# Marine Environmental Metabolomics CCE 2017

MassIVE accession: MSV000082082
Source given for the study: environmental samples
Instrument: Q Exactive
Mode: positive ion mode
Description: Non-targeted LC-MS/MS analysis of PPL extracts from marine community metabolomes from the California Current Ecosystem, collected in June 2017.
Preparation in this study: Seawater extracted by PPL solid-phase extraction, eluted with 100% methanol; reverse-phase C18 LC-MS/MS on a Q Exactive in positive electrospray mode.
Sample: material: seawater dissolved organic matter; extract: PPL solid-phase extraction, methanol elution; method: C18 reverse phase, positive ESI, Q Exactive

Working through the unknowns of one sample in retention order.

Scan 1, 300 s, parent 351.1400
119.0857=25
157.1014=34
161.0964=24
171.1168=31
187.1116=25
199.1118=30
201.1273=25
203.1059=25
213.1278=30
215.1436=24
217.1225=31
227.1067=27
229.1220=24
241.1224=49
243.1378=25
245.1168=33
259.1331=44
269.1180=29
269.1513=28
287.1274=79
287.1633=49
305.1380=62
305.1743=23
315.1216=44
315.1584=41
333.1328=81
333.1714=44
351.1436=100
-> Likely calcium adduct ion: CaC18H28O2Cl+.

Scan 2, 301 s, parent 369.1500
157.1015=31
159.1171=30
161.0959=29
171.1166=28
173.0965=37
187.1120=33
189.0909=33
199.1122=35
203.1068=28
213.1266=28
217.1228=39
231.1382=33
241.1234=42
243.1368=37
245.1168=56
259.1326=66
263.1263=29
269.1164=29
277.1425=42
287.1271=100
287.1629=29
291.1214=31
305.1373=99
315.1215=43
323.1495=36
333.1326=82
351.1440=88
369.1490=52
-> Fragments with one fitting formula: 171.1166 C13H15+, 159.1171 C12H15+, 157.1015 C12H13+.

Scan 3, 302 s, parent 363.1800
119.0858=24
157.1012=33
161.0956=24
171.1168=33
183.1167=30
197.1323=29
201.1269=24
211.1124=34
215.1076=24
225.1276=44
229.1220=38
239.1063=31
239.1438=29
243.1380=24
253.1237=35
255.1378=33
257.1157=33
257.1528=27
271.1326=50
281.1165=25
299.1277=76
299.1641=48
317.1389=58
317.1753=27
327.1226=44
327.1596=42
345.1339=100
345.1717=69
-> Mass differences fit 2 H2O to 327.1596, C2H6O to 317.1389, CH2O2 + H2O to 299.1641, C6H12O6 to 183.1167. Fragments with one fitting formula: 171.1168 C13H15+, 157.1012 C12H13+, 119.0858 C9H11+.

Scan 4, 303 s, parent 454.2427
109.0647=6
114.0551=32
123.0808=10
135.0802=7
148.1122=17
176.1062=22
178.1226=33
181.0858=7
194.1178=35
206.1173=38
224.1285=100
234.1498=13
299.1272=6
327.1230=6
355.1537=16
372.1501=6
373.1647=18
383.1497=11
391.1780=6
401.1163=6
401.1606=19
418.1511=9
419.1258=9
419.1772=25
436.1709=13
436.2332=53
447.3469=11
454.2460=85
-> Tentative composition C23H36NO8+. This scan alone may not settle the call.
Peak formulas, by exact mass: 454.2460: precursor | 436.2332: C23H34NO7+ loss of H2O | 373.1647: C21H25O6+ loss of C2H11NO2 | 355.1537: C21H23O5+ loss of C2H13NO3 | 234.1498: C14H20NO2+ | 224.1285: C12H18NO3+ | 206.1173: C12H16NO2+ | 194.1178: C11H16NO2+ | 181.0858: C10H13O3+ | 178.1226: C11H16NO+ | 176.1062: C11H14NO+ | 148.1122: C10H14N+ | 135.0802: C9H11O+ | 123.0808: C8H11O+ | 114.0551: C5H8NO2+ | 109.0647: C7H9O+

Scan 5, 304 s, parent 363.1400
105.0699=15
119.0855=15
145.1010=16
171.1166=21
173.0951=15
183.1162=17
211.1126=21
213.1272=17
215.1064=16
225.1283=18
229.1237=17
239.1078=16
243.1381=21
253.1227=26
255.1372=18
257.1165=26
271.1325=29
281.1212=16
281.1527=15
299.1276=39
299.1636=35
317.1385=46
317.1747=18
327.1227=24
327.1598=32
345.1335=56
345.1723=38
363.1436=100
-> Fragments with one fitting formula: 171.1166 C13H15+, 145.1010 C11H13+, 119.0855 C9H11+, 105.0699 C8H9+.

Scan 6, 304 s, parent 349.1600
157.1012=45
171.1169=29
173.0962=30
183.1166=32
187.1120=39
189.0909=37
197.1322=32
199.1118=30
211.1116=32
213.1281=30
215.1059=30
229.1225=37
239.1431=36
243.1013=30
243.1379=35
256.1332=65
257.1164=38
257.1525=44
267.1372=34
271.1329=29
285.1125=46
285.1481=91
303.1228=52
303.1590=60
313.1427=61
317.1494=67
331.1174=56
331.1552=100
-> Fragments with one fitting formula: 171.1169 C13H15+, 157.1012 C12H13+.

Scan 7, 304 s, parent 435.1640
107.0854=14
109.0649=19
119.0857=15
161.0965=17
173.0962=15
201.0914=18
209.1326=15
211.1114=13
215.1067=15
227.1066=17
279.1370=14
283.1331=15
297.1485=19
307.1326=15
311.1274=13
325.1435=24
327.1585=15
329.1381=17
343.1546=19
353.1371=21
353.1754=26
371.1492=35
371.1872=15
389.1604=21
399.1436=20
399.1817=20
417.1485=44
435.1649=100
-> Tentative composition C22H27O9+.
Peak formulas, by exact mass: 435.1649: precursor | 399.1436: C22H23O7+ loss of 2 H2O | 389.1604: C21H25O7+ loss of CH2O2 | 371.1492: C21H23O6+ loss of CH2O2 + H2O | 353.1371: C21H21O5+ loss of CH6O4 | 343.1546: C20H23O5+ loss of C2H4O4 | 329.1381: C19H21O5+ loss of C3H6O4 | 327.1585: C20H23O4+ loss of C2H4O5 | 325.1435: C20H21O4+ loss of C2H6O5 | 311.1274: C19H19O4+ loss of C3H8O5 | 307.1326: C20H19O3+ loss of C2H8O6 | 297.1485: C19H21O3+ loss of C3H6O6 | 283.1331: C18H19O3+ loss of C4H8O6 | 279.1370: C19H19O2+ loss of C3H8O7 | 227.1066: C15H15O2+ | 215.1067: C14H15O2+ | 211.1114: C15H15O+ | 209.1326: C16H17+ | 201.0914: C13H13O2+ | 173.0962: C12H13O+ | 161.0965: C11H13O+ | 119.0857: C9H11+ | 109.0649: C7H9O+ | 107.0854: C8H11+

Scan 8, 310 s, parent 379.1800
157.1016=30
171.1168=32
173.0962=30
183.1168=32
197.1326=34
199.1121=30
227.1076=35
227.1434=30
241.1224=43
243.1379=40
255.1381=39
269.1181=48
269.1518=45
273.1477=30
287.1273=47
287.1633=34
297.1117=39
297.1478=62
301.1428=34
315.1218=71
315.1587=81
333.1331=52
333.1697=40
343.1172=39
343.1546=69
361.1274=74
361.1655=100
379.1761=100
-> Likely calcium adduct ion: CaC16H34NO4Cl+.

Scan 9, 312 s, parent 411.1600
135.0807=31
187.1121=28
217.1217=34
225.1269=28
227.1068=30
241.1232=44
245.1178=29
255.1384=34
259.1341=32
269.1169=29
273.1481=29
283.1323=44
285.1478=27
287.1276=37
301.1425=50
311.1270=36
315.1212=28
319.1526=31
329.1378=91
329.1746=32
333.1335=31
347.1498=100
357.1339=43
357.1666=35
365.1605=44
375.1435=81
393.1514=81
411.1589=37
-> Likely metal adduct ion.

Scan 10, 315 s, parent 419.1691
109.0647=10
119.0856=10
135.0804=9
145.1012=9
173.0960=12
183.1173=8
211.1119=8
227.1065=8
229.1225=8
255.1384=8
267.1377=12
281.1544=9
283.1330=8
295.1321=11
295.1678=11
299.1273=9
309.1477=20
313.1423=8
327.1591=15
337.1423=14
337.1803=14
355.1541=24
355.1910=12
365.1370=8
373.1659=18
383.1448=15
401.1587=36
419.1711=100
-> Likely metal adduct ion.

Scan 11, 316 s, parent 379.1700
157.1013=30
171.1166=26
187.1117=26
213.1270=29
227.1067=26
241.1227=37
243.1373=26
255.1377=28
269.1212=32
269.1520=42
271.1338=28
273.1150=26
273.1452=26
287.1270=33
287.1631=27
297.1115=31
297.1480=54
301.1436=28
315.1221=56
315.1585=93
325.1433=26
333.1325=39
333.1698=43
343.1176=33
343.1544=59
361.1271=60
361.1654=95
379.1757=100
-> Likely calcium adduct ion: CaC15H33NO5S+.

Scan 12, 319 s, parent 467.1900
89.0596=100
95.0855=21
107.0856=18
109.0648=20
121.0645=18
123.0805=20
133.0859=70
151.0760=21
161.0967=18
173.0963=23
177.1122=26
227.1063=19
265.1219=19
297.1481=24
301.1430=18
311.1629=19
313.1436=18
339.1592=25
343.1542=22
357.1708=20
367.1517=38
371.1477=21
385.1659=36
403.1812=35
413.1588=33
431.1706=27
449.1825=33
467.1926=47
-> Tentative composition C23H31O10+.
Peak formulas, by exact mass: 467.1926: precursor | 449.1825: C23H29O9+ loss of H2O | 431.1706: C23H27O8+ loss of 2 H2O | 413.1588: C23H25O7+ loss of 3 H2O | 385.1659: C22H25O6+ loss of CH6O4 | 371.1477: C21H23O6+ loss of C2H8O4 | 357.1708: C21H25O5+ loss of C2H6O5 | 343.1542: C20H23O5+ loss of C3H8O5 | 339.1592: C21H23O4+ loss of C2H8O6 | 313.1436: C19H21O4+ loss of C4H10O6 | 311.1629: C20H23O3+ loss of C3H8O7 | 301.1430: C18H21O4+ loss of C5H10O6 | 297.1481: C19H21O3+ loss of C4H10O7 | 227.1063: C15H15O2+ | 177.1122: C8H17O4+ | 173.0963: C12H13O+ | 161.0967: C11H13O+ | 151.0760: C9H11O2+ | 133.0859: C6H13O3+ | 123.0805: C8H11O+ | 121.0645: C8H9O+ | 109.0648: C7H9O+ | 107.0856: C8H11+ | 95.0855: C7H11+ | 89.0596: C4H9O2+

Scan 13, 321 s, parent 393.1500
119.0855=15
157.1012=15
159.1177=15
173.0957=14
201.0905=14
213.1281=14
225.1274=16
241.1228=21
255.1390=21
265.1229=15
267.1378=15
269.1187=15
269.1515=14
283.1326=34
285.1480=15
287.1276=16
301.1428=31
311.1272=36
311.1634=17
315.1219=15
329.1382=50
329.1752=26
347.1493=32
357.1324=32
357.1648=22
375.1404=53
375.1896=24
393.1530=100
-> Likely calcium adduct ion: CaC15H31NO6S+.

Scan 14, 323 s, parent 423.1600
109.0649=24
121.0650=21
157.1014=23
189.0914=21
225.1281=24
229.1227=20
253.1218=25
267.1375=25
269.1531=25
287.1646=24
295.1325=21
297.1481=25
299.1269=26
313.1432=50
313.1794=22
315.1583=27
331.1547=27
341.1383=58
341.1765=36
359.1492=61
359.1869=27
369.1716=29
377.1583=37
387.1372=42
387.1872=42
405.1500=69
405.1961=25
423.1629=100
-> Likely calcium adduct ion: CaC16H33NO7S+. This scan alone may not settle the call.

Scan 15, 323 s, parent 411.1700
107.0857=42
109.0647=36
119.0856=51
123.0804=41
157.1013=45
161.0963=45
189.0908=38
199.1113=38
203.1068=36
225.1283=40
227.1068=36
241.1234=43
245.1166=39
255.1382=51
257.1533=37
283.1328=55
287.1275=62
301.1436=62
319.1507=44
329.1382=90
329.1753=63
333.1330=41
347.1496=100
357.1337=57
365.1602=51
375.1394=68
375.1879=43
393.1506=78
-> Likely calcium adduct ion: CaC16H34NO6Cl+. This scan alone may not settle the call.
